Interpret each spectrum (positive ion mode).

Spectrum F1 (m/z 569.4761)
81.0703  36 [C6H9+]; 95.0849  57 [C7H11+]; 97.1005  42 [C7H13+]; 109.1006  46 [C8H13+]; 111.1153  34; 121.1005  38 [C9H13+]; 123.0417  48; 123.1165  43 [C9H15+]; 133.1010  52 [C10H13+]; 135.1164  57 [C10H15+]; 147.1149  48; 149.1314  41 [C11H17+]; 151.1124  34 [C10H15O+]; 161.1319  43 [C12H17+]; 165.1279  38 [C11H17O+]; 175.1485  39 [C13H19+]; 181.0821  33; 217.1943  100 [C16H25+]; 235.2065  96 [C16H27O+]; 253.2149  98 [C16H29O2+]; 263.2374  47 [C18H31O+]; 281.2466  47 [C18H33O2+]
Annotation?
Tentative composition C34H65O6+. Another ion of the same compound would help confirm this. Estimated probability 0.71. tR 497 s.

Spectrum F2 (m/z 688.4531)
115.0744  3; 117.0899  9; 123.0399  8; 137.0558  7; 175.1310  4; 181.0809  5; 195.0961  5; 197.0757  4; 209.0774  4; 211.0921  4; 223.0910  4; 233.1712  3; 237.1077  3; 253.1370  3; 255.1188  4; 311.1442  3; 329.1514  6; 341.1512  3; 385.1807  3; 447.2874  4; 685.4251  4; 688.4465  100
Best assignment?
Not annotated. tR 561 s.

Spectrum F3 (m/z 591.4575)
99.0807  6 [C6H11O+]; 123.0415  20; 123.0787  5 [C6H12NaO+]; 137.0565  10 [C6H10NaO2+]; 153.0549  6 [C8H9O3+]; 165.0895  6; 177.0865  5; 179.0668  5 [C8H12NaO3+]; 181.0828  9 [C8H14NaO3+]; 183.0620  5 [C7H12NaO4+]; 193.0807  5; 195.0993  8 [C9H16NaO3+]; 197.0789  8; 209.0752  7; 211.0928  8 [C9H16NaO4+]; 221.1144  5 [C11H18NaO3+]; 255.1198  8 [C11H20NaO5+]; 293.2058  10; 321.2413  11; 329.1502  6; 589.4197  9; 591.4568  100 [C34H64NaO6+ precursor]
What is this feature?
Tentative composition C34H64NaO6+. A better scan would help confirm this. Estimated probability 0.75. tR 497 s.
Possible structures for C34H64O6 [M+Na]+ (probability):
  4,7-di(nonanoyloxy)heptyl nonanoate, CCCCCCCCC(=O)OCCCC(CCCOC(=O)CCCCCCCC)OC(=O)CCCCCCCC, p=0.10
  something else, p=0.90

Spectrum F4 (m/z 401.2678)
93.0701  2; 107.0851  3; 121.0995  4; 123.0416  3; 123.0801  6 [C8H11O+]; 135.0802  3; 135.1170  5 [C10H15+]; 137.0587  4; 149.1316  5 [C11H17+]; 151.0748  100 [C9H11O2+]; 152.0784  13; 159.1159  2; 163.0735  3; 165.0903  3; 177.0904  9 [C11H13O2+]; 177.1263  5 [C12H17O+]; 189.0912  2; 191.1061  31 [C12H15O2+]; 192.1127  3; 195.1368  3; 203.1072  3; 205.1212  10 [C13H17O2+]
What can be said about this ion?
[M+H]+ of C25H36O4; best candidate, uncertain: 11'-carboxy-gamma-tocotrienol, CC(=CCCC1(C)CCc2cc(O)c(C)c(C)c2O1)CCC=C(C)CCC(=O)O. Likely class: Prenol lipids. Estimated probability 0.57. tR 423 s.
Possible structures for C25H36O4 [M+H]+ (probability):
  11'-carboxy-gamma-tocotrienol, CC(=CCCC1(C)CCc2cc(O)c(C)c(C)c2O1)CCC=C(C)CCC(=O)O, p=0.57
  something else, p=0.43

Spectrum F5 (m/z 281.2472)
67.0551  17 [C5H7+]; 69.0697  23 [C5H9+]; 79.0550  18 [C6H7+]; 81.0704  59 [C6H9+]; 83.0856  31 [C6H11+]; 91.0538  35 [C7H7+]; 93.0701  29 [C7H9+]; 95.0857  100 [C7H11+]; 97.0645  16 [C6H9O+]; 105.0699  45 [C8H9+]; 107.0850  38 [C8H11+]; 109.1010  50 [C8H13+]; 111.0795  19 [C7H11O+]; 119.0853  43 [C9H11+]; 121.1013  36 [C9H13+]; 123.1158  25 [C9H15+]; 133.1021  44 [C10H13+]; 135.1181  22; 137.0955  26 [C9H13O+]; 147.1167  27 [C11H15+]; 149.1325  18 [C11H17+]; 175.1478  23
Which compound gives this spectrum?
A weak lead: FA 18:1;O, C18H34O3, [M+H-H2O]+. Estimated probability 0.56. tR 404 s.

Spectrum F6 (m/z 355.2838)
81.0703  50 [C6H9+]; 83.0862  19 [C6H11+]; 91.0538  16 [C7H7+]; 93.0701  24 [C7H9+]; 95.0856  100 [C7H11+]; 105.0696  18 [C8H9+]; 107.0857  18 [C8H11+]; 109.1006  72 [C8H13+]; 119.0848  21 [C9H11+]; 121.1013  33 [C9H13+]; 123.1162  41 [C9H15+]; 133.1003  40 [C10H13+]; 135.1165  27 [C10H15+]; 137.1320  16 [C10H17+]; 147.1160  41 [C11H15+]; 149.1317  22 [C11H17+]; 161.1317  44 [C12H17+]; 163.1481  39 [C12H19+]; 175.1472  32 [C13H19+]; 245.2260  57 [C18H29+]; 263.2361  89 [C18H31O+]; 337.2740  20 [C21H37O3+]
What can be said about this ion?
Likely formula C21H38O4 ([M+H]+, ion C21H39O4+). Estimated probability 0.95. tR 456 s.

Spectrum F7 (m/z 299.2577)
67.0545  20 [C5H7+]; 69.0702  17 [C5H9+]; 81.0700  61 [C6H9+]; 83.0852  41 [C6H11+]; 91.0545  20 [C7H7+]; 93.0691  36 [C7H9+]; 95.0854  100 [C7H11+]; 97.0651  21 [C6H9O+]; 97.1008  33 [C7H13+]; 105.0697  22 [C8H9+]; 107.0848  36 [C8H11+]; 109.1014  71 [C8H13+]; 119.0850  30 [C9H11+]; 121.1008  52 [C9H13+]; 123.1163  23 [C9H15+]; 133.1006  37 [C10H13+]; 135.1166  40 [C10H15+]; 147.1164  44 [C11H15+]; 149.1325  33 [C11H17+]; 161.1321  32 [C12H17+]; 163.1484  15 [C12H19+]; 175.1473  17
Which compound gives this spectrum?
A weak lead: FA 18:1;O, C18H34O3, [M+H]+. Estimated probability 0.51. tR 402 s.

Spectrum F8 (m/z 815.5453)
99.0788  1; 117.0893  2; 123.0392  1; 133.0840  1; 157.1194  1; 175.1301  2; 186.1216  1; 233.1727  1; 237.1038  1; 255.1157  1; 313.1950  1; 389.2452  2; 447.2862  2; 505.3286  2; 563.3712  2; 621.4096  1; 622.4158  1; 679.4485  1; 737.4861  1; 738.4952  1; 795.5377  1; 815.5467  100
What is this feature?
Losses from the precursor: HF to 795.5377. tR 570 s.

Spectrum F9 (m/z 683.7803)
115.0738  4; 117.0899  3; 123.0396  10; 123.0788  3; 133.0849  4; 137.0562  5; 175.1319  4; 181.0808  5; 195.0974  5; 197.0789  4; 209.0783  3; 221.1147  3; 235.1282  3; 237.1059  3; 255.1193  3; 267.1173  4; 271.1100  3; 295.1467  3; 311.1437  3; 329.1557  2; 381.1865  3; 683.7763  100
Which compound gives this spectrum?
Unassigned. tR 549 s.

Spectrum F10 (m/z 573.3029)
98.9855  5; 123.0422  6; 123.0809  3; 124.0458  3; 151.0721  3; 155.0100  11 [C3H8O5P+]; 162.0546  5; 168.1750  6; 173.0210  6 [C3H10O6P+]; 180.0642  3; 181.0820  5; 202.1584  6; 250.1803  7; 253.1414  3; 313.2733  100 [C19H37O3+]; 314.2777  15; 315.2432  16; 315.2824  3; 316.2489  4; 317.0641  3; 335.0776  4; 343.2387  4 [C19H36O3P+]
Annotation?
A weak lead: LPI 16:0, C25H49O12P, [M+H]+. A better scan would help confirm this. Estimated probability 0.61. tR 382 s.

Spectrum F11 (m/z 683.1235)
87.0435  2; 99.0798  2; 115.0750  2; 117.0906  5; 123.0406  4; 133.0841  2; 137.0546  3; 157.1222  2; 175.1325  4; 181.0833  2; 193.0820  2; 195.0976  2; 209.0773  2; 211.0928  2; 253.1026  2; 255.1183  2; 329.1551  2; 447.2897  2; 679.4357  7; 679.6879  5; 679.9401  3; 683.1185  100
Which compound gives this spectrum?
Small ions: 87.0435 C4H7O2+. tR 585 s.

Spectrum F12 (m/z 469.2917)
95.0853  7 [C7H11+]; 98.9843  40 [H4O4P+]; 109.1000  4; 123.0415  8; 123.0808  11 [C8H11O+]; 135.0807  4; 137.0565  8; 137.0944  6; 149.0950  4; 155.0098  100 [C3H8O5P+]; 173.0211  7 [C3H10O6P+]; 179.1041  4; 181.0804  6; 193.0827  4; 195.1028  4 [C11H15O3+]; 197.0788  6; 209.0780  9; 223.0952  5 [C12H15O4+]; 229.0439  6; 255.1177  4; 283.1187  4; 467.2720  4
What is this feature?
Likely the lipid LPG O-16:1 (C22H45O8P, [M+H]+). Estimated probability 0.73. tR 415 s.

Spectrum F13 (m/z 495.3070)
81.0697  3; 98.9836  43 [H4O4P+]; 109.1007  4; 116.0695  2; 121.0603  3; 123.0415  5; 137.0551  2; 155.0093  100 [C3H8O5P+]; 156.0145  3; 173.0188  5; 177.0876  3; 181.0806  4; 184.0727  5; 193.0856  5 [C11H13O3+]; 193.1178  3; 211.0933  3; 221.1086  5; 223.0922  4; 229.0446  7; 237.1102  3; 493.3087  4; 495.3115  16
Identity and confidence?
A weak lead: LPG O-18:2, C24H47O8P, [M+H]+. Estimated probability 0.56. tR 425 s.

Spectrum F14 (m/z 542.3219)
95.0860  8 [C7H11+]; 99.0476  4; 104.1074  32 [C5H14NO+]; 109.1012  5 [C8H13+]; 111.0791  5; 123.0410  6; 135.1143  5; 137.0569  8 [C6H10NaO2+]; 139.0729  5 [C6H12NaO2+]; 146.9828  14; 181.0850  6 [C10H13O3+]; 184.0734  6; 193.0837  5 [C9H14NaO3+]; 197.0831  5; 237.1081  5 [C11H18NaO4+]; 295.1136  5; 295.1507  8; 337.2735  15 [C21H37O3+]; 483.2475  100 [C23H41NaO7P+]; 484.2525  35; 485.2506  6; 542.3240  9 [C26H50NNaO7P+ precursor]
Identity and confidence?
Likely formula C26H50NO7P ([M+Na]+, ion C26H50NNaO7P+). Likely class: Glycerophospholipids. Estimated probability 0.92. tR 386 s.

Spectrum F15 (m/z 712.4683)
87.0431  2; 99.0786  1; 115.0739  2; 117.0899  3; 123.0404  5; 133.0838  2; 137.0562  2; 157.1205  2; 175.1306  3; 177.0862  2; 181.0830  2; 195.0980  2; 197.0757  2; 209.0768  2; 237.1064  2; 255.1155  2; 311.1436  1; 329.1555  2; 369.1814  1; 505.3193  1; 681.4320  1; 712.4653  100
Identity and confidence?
Small ions: 87.0431 C4H7O2+. tR 581 s.

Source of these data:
Species: Mus musculus
MS platform: maXis
Preparation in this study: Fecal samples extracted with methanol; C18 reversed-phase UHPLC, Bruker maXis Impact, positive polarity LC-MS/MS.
Material: feces
Method: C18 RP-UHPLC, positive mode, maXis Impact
Extract: methanol
Project: SEED Mouse Fecal
MassIVE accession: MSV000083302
